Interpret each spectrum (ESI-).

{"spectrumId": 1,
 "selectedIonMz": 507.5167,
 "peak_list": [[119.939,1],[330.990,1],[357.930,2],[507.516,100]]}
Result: Ion formula probably C34H67O2-. A better scan would help confirm this. Retention 444 s. Collision energy 20.

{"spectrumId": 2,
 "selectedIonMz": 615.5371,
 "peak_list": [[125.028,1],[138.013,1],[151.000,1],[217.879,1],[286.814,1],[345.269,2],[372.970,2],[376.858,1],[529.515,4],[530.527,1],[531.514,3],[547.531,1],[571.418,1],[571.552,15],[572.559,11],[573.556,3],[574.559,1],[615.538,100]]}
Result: Ion formula probably C40H71O4-. Retention 430 s. Collision energy 20.

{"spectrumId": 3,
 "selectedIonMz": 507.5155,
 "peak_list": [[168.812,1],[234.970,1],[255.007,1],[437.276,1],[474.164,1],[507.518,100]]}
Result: Ion formula probably C34H67O2-. A better scan would help confirm this. Retention 443 s. Collision energy 20.

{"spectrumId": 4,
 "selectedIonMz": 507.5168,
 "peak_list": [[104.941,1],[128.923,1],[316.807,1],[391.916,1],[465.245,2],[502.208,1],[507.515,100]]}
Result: Ion formula probably C34H67O2-. A better scan would help confirm this. Retention 444 s. Collision energy 20.

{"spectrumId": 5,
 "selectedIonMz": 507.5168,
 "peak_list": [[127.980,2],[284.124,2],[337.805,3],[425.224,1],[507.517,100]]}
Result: Ion formula probably C34H67O2-. A better scan would help confirm this. Retention 444 s. Collision energy 20.

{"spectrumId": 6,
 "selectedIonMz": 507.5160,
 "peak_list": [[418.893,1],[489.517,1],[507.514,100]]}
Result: Ion formula probably C34H67O2-. A better scan would help confirm this. Retention 443 s. Collision energy 20.

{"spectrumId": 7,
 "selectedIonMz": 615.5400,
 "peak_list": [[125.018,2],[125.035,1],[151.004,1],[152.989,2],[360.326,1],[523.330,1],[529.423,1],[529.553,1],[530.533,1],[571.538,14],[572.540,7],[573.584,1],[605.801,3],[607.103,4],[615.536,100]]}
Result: Ion formula probably C40H71O4-. A better scan would help confirm this. Retention 430 s. Collision energy 20.

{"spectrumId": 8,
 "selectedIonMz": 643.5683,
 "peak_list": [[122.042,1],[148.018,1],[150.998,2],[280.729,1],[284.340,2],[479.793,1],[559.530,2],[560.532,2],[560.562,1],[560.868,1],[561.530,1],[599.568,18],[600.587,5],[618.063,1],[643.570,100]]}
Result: Ion formula C42H75O4-; adduct and structure open. A better scan would help confirm this. Retention 452 s. Collision energy 20.

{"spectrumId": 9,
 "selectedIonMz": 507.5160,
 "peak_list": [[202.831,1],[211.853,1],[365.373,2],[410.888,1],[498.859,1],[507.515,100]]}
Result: Ion formula probably C34H67O2-. A better scan would help confirm this. Retention 443 s. Collision energy 20.

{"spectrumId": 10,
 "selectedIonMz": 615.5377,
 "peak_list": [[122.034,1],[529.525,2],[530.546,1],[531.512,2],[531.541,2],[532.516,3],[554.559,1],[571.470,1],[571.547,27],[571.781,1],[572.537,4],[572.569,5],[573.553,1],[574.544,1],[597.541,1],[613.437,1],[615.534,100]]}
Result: Ion formula probably C40H71O4-. A better scan would help confirm this. Retention 429 s. Collision energy 20.
Assigned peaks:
  615.534 C40H71O4- precursor
  571.547 C39H71O2- (loss of CO2)
  571.470 C37H63O4- (loss of C3H8)
  531.512 C36H67O2- (loss of C4H4O2)
Chance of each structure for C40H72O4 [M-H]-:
  2,3-bis(octadec-1-enyl)but-2-enedioic acid, CCCCCCCCCCCCCCCCC=CC(C(=O)O)=C(C=CCCCCCCCCCCCCCCCC)C(=O)O, p=11%
  CC(CCCC(C)C1CCC(CCCC(C)CC(=O)O)C1)CCC(C)CCCC(C)C1CCC(C2CCC(CC(=O)O)C2)C1, p=4%
  none of these, p=85%

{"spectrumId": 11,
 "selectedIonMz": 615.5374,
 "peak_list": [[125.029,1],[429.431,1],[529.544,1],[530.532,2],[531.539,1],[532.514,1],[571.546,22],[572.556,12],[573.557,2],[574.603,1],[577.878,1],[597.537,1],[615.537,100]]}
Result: Ion formula probably C40H71O4-. A better scan would help confirm this. Retention 429 s. Collision energy 20.
Assigned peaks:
  615.537 C40H71O4- precursor
  571.546 C39H71O2- (loss of CO2)
  429.431 C27H57O3- (loss of C13H14O)
Chance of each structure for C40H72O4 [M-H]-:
  2,3-bis(octadec-1-enyl)but-2-enedioic acid, CCCCCCCCCCCCCCCCC=CC(C(=O)O)=C(C=CCCCCCCCCCCCCCCCC)C(=O)O, p=11%
  CC(CCCC(C)C1CCC(CCCC(C)CC(=O)O)C1)CCC(C)CCCC(C)C1CCC(C2CCC(CC(=O)O)C2)C1, p=4%
  none of these, p=85%

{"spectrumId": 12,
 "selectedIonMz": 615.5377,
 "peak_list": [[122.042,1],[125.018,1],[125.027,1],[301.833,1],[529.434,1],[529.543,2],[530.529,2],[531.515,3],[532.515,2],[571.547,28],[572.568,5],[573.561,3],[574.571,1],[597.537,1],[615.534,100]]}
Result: Ion formula probably C40H71O4-. A better scan would help confirm this. Retention 429 s. Collision energy 20.
Assigned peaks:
  615.534 C40H71O4- precursor
  571.547 C39H71O2- (loss of CO2)
  531.515 C36H67O2- (loss of C4H4O2)
Chance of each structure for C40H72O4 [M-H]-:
  2,3-bis(octadec-1-enyl)but-2-enedioic acid, CCCCCCCCCCCCCCCCC=CC(C(=O)O)=C(C=CCCCCCCCCCCCCCCCC)C(=O)O, p=11%
  CC(CCCC(C)C1CCC(CCCC(C)CC(=O)O)C1)CCC(C)CCCC(C)C1CCC(C2CCC(CC(=O)O)C2)C1, p=4%
  none of these, p=85%

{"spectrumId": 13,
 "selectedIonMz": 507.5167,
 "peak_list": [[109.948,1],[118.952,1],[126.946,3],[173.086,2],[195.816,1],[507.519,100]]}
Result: Ion formula probably C34H67O2-. A better scan would help confirm this. Retention 444 s. Collision energy 20.

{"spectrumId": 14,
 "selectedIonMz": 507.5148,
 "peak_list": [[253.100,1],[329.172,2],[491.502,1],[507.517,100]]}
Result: Ion formula probably C34H67O2-. A better scan would help confirm this. Retention 442 s. Collision energy 20.

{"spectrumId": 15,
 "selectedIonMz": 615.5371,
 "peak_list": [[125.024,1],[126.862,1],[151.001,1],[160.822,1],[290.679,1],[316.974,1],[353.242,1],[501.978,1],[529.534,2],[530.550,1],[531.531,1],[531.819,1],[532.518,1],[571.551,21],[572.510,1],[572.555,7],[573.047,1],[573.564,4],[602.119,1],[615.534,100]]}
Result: Ion formula probably C40H71O4-. A better scan would help confirm this. Retention 430 s. Collision energy 20.

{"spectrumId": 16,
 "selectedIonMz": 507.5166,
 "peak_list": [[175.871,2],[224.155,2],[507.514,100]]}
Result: Ion formula probably C34H67O2-. A better scan would help confirm this. Retention 445 s. Collision energy 20.

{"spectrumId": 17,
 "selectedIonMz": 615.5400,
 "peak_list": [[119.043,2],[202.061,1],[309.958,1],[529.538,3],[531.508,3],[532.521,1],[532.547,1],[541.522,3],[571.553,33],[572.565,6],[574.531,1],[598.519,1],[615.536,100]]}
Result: Ion formula probably C40H71O4-. A better scan would help confirm this. Retention 430 s. Collision energy 20.

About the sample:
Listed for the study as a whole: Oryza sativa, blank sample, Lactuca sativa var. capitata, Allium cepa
Mass spectrometer: Waters Xevo G2 Q-Tof
Sample: organism: Corchorus olitorius; tissue: leaf, stem; growth med: soil (promix and vermiculite)
Project: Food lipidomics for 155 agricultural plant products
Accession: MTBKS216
